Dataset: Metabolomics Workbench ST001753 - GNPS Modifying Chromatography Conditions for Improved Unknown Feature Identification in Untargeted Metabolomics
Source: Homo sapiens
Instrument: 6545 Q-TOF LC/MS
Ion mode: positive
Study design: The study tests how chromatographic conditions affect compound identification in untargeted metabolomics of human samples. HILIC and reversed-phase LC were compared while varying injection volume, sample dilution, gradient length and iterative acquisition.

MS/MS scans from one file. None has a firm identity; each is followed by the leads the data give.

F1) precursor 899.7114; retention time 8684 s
149.1302 (2%) | 261.2182 (3%) = C16H30NaO+ | 263.2079 (2%) | 263.2292 (2%) | 289.2461 (2%) | 339.2897 (2%) = C21H39O3+ | 577.5241 (4%) | 599.5019 (10%) | 601.5166 (19%) | 603.5327 (25%)
619.4789 (2%) | 621.4823 (2%) = C39H66NaO4+ | 623.4608 (2%) = C38H64NaO5+ | 627.5299 (4%) = C39H72NaO4+ | 748.6539 (2%) | 832.5869 (3%) | 883.7722 (9%) | 899.7080 (100%) = C57H96NaO6+ precursor
Result: Best ion formula, uncertain: C57H96NaO6+.

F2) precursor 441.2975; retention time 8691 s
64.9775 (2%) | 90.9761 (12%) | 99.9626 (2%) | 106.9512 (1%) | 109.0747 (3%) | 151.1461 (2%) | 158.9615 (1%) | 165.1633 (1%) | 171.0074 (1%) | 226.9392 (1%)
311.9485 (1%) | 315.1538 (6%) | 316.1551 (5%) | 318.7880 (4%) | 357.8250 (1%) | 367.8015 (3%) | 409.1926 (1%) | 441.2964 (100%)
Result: Best ion formula, uncertain: C26H42NaO4+. The call may need more than this one scan.

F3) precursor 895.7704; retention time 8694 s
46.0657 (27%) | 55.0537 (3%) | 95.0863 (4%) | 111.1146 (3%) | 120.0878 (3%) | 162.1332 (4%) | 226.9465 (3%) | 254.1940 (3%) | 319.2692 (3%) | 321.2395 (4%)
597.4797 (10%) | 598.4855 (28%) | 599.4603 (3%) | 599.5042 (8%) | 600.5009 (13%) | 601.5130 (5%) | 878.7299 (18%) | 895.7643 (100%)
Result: Small ions: 55.0537 C4H7+, 46.0657 C2H8N+.

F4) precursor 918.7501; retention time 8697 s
46.0645 (14%) | 69.0700 (13%) = C5H9+ | 93.0690 (10%) = C7H9+ | 123.1147 (8%) | 163.1453 (10%) | 201.1661 (12%) | 269.2253 (10%) = C20H29+ | 285.2216 (8%) = C20H29O+ | 335.2571 (16%) = C21H35O3+ | 337.2708 (11%)
597.4883 (43%) = C39H65O4+ | 599.5021 (44%) = C39H67O4+ | 619.5256 (12%) = C39H71O5+ | 621.4774 (29%) | 623.5000 (24%) = C41H67O4+ | 882.3168 (13%) | 901.7224 (32%) = C59H97O6+ (loss of NH3) | 918.7478 (100%) = C59H100NO6+ precursor
Result: Best ion formula, uncertain: C59H100NO6+. The call may need more than this one scan. Confidence 0.51.

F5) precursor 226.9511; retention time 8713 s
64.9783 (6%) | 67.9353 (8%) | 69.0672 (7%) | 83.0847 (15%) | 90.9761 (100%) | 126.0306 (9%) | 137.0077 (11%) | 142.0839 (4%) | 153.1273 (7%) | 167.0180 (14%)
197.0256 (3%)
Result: No annotation.

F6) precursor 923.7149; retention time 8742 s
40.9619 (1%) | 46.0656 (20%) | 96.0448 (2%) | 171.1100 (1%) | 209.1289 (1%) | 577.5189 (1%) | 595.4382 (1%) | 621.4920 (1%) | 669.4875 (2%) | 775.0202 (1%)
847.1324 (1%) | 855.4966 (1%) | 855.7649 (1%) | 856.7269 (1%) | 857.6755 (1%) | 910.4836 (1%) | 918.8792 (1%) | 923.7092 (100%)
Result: Small ions: 96.0448 C5H6NO+, 46.0656 C2H8N+.

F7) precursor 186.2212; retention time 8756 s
41.0388 (4%) = C3H5+ (loss of C9H23N) | 57.0702 (38%) = C4H9+ (loss of C8H19N) | 74.0961 (11%) = C4H12N+ (loss of C8H16) | 86.0967 (3%) = C5H12N+ (loss of C7H16) | 128.1420 (3%) | 130.1105 (2%) | 130.1597 (49%) = C8H20N+ (loss of C4H8) | 143.0727 (3%) | 157.0066 (1%) | 186.2209 (100%) = C12H28N+ precursor
Result: Best ion formula, uncertain: C12H28N+. The call may need more than this one scan. Confidence 0.84.

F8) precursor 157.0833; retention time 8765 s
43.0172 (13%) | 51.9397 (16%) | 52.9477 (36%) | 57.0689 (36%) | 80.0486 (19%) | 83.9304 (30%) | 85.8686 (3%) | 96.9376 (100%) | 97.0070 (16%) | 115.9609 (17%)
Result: Reads as inorganic or metal-containing ion. Confidence 0.80.

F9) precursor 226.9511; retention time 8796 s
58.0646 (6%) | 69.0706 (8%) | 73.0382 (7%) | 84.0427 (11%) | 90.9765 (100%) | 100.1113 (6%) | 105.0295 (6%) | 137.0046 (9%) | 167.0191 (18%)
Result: No confident match or formula.

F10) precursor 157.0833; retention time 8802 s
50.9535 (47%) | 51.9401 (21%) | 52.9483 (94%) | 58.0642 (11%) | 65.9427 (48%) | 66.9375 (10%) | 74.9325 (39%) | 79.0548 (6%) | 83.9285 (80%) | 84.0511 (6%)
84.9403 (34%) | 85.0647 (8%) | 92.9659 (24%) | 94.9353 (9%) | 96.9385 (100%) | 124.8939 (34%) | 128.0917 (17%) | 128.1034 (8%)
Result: Reads as inorganic or metal-containing ion. This scan alone may not settle the call. Confidence 0.78.

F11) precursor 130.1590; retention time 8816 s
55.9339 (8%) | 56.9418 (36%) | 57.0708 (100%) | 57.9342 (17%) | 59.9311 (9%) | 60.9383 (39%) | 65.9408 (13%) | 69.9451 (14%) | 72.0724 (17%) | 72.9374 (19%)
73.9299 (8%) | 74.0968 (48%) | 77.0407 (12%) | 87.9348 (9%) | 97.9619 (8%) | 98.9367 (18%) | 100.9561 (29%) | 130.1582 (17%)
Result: Best ion formula, uncertain: C8H20N+. Much of the strong signal is not assigned to this ion.

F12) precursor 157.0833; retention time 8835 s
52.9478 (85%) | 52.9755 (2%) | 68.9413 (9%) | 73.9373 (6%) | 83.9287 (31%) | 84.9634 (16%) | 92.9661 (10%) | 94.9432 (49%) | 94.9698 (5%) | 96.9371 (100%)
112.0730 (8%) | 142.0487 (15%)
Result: Reads as inorganic or metal-containing ion. Confidence 0.80.

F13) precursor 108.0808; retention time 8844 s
41.0397 (11%) | 42.0337 (8%) = C2H4N+ (loss of C5H6) | 51.0242 (6%) | 63.0230 (5%) = C5H3+ (loss of C2H7N) | 65.0375 (22%) = C5H5+ (loss of C2H5N) | 67.0541 (44%) = C5H7+ (loss of C2H3N) | 80.0479 (4%) | 81.0571 (7%) | 91.0519 (3%) | 92.0486 (16%) = C6H6N+ (loss of CH4)
93.0558 (15%) | 108.0801 (100%) = C7H10N+ precursor
Result: Best ion formula, uncertain: C7H10N+. The call may need more than this one scan. Confidence 0.84.

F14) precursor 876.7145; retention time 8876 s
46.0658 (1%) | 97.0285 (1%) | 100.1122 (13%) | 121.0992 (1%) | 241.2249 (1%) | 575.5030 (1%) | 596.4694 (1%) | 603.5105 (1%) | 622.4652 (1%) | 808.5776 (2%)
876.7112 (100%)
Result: Small ions: 100.1122 C6H14N+, 97.0285 C5H5O2+, 46.0658 C2H8N+.

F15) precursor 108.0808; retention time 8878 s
41.0397 (2%) | 65.0381 (15%) = C5H5+ (loss of C2H5N) | 66.0417 (3%) | 67.0542 (14%) = C5H7+ (loss of C2H3N) | 79.0531 (4%) = C6H7+ (loss of CH3N) | 80.0490 (5%) = C5H6N+ (loss of C2H4) | 91.0563 (4%) | 92.0480 (14%) | 93.0587 (12%) | 106.0627 (1%)
108.0803 (100%) = C7H10N+ precursor
Result: Best ion formula, uncertain: C7H10N+. The call may need more than this one scan. Confidence 0.84.
